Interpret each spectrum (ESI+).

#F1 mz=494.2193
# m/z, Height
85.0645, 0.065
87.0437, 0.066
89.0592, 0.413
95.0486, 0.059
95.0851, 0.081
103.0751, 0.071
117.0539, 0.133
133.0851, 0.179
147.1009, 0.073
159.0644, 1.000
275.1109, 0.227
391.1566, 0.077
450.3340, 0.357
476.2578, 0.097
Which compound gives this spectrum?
Small ions: 159.0644 C7H11O4+, 133.0851 C6H13O3+, 89.0592 C4H9O2+. Often a marker: 133.0851 (polyethylene glycol unit), 89.0592 (polyethylene glycol unit); isomers are possible. No formula scored well. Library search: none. Observed at 435 s.

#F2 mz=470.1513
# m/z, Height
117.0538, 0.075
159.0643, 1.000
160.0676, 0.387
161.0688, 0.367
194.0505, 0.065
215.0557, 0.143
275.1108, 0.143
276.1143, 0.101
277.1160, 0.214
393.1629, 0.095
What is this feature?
Small ions: 159.0643 C7H11O4+, 117.0538 C5H9O3+. No formula scored well. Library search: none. Observed at 435 s.

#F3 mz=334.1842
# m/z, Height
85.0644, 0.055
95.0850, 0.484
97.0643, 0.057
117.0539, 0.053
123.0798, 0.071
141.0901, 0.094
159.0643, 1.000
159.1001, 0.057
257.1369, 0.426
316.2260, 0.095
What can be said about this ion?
Tentative composition C15H28NO7+. Observed at 441 s.

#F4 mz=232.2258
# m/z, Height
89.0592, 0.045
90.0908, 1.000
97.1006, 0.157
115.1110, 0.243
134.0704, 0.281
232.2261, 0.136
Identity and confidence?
Tentative composition C13H30NO2+. Observed at 441 s.
Structure candidates for C13H26O2 [M+NH4]+, most likely first: 12-methoxydodecan-2-one, COCCCCCCCCCCC(C)=O 0.14; 11-ethoxyundecan-2-one, CCOCCCCCCCCCC(C)=O 0.04; Methyl laurate, CCCCCCCCCCCC(=O)OC 0.03; something else 0.79

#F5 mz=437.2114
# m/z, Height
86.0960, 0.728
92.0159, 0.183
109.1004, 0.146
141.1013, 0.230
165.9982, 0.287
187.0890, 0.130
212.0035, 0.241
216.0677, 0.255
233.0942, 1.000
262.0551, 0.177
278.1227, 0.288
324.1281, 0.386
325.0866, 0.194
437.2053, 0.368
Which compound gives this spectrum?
Small ions: 141.1013 C7H13N2O+, 109.1004 C8H13+, 86.0960 C5H12N+. Often a marker: 86.0960 (leucine or isoleucine immonium); isomers are possible. Candidate ion formulas, none certain: C19H29N6O6+ 0.25. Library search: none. Observed at 442 s.

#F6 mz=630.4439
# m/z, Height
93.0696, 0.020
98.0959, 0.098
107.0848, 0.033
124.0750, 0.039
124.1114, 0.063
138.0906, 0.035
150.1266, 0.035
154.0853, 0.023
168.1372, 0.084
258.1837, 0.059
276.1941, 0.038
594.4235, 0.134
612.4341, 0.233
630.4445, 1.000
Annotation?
Losses from the precursor: H2O to 612.4341, 2 H2O to 594.4235. Ion C36H60N3O6+, likely [M+H]+ of C36H59N3O6; structure open. Observed at 455 s.

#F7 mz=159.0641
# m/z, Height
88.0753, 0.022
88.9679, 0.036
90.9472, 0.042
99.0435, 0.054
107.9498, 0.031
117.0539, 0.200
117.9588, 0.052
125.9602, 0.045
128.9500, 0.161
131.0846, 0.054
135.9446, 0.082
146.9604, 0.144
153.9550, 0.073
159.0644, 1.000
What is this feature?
Losses from the precursor: C2H2O to 117.0539, C2H4O2 to 99.0435. Ion formula C7H11O4+; adduct and structure open. Possibly formed in the source. Observed at 457 s.

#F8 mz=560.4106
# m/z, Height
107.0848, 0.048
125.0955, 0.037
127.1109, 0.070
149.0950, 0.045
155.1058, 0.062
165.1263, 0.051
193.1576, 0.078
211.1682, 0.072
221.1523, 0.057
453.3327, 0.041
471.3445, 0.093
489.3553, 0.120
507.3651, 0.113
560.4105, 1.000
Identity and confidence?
Small ions: 165.1263 C11H17O+, 155.1058 C9H15O2+, 127.1109 C8H15O+. Candidate ion formulas, none certain: C30H58NO8+ 0.26. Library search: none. Observed at 461 s.

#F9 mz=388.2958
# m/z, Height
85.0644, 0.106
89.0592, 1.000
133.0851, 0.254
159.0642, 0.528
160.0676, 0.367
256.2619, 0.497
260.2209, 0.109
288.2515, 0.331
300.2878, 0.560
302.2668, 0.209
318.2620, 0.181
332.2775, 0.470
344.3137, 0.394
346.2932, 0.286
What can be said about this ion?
Small ions: 159.0642 C7H11O4+, 133.0851 C6H13O3+, 89.0592 C4H9O2+. Often a marker: 133.0851 (polyethylene glycol unit), 89.0592 (polyethylene glycol unit); isomers are possible. No formula scored well. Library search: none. Observed at 466 s.

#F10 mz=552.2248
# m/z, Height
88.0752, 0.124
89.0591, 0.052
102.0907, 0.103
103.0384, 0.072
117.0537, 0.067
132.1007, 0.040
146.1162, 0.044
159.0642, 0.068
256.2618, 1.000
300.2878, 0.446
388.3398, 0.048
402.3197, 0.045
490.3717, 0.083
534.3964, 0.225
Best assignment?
Small ions: 103.0384 C4H7O3+, 102.0907 C5H12NO+, 88.0752 C4H10NO+. Candidate ion formulas, none certain: C23H38NO14+ 0.80. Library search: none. Observed at 467 s.

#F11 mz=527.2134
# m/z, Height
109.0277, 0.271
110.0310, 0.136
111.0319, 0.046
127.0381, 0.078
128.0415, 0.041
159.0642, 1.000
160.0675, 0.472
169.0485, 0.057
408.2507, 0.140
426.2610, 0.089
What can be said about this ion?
Small ions: 159.0642 C7H11O4+, 127.0381 C6H7O3+, 109.0277 C6H5O2+. No formula scored well. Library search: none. Observed at 467 s.

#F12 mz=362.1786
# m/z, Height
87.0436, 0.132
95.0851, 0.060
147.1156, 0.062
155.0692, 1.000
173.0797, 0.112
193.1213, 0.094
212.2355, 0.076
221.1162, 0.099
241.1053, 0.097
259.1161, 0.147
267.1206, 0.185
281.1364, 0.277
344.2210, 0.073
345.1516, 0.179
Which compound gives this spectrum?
Losses from the precursor: NH3 to 345.1516. Tentatively CC1CC(=O)OC(C)CC(=O)OC(C)CC(=O)OC(C)CC(=O)O1 or a related isomer (C16H24O8, [M+NH4]+). Observed at 475 s.
Structure candidates for C16H24O8 [M+NH4]+, most likely first: CC1CC(=O)OC(C)CC(=O)OC(C)CC(=O)OC(C)CC(=O)O1 0.28; something else 0.72

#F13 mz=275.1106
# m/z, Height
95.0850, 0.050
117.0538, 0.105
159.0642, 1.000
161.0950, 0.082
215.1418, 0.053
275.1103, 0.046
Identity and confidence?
Tentative composition C12H19O7+. Observed at 476 s.
Structure candidates for C12H18O7 [M+H]+, most likely first: 2,3-diacetyloxypropyl 4-oxopentanoate, CC(=O)CCC(=O)OCC(COC(C)=O)OC(C)=O 0.25; CC(=O)CCC(=O)OC(COC(C)=O)COC(C)=O (in silico) 0.09; something else 0.66

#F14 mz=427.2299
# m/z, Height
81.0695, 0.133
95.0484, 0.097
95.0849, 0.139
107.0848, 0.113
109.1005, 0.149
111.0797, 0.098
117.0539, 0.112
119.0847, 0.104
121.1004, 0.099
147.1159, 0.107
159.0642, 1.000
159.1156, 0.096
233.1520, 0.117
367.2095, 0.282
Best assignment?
Losses from the precursor: C2H4O2 to 367.2095. Ion C22H35O8+, likely [M+H]+ of C22H34O8; structure open. Observed at 495 s.

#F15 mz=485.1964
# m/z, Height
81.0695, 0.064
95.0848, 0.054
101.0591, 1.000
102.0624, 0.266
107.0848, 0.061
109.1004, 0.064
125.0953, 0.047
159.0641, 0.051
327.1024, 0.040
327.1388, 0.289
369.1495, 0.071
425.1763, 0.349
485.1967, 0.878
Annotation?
Losses from the precursor: C2H4O2 to 425.1763. Ion C21H34NaO11+, likely [M+Na]+ of C21H34O11; structure open. This ion alone may not settle the call. Observed at 502 s.

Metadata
Source given for the study: environmental samples
Acquired on: Q Exactive
Preparation in this study: PPL solid-phase extraction of seawater and aerosol samples, methanol elution, LC-MS on Q Exactive.
Time: bloom 2A
Extract: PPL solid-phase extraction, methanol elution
Project: IIN - MART2018 Sea Spray Aerosol
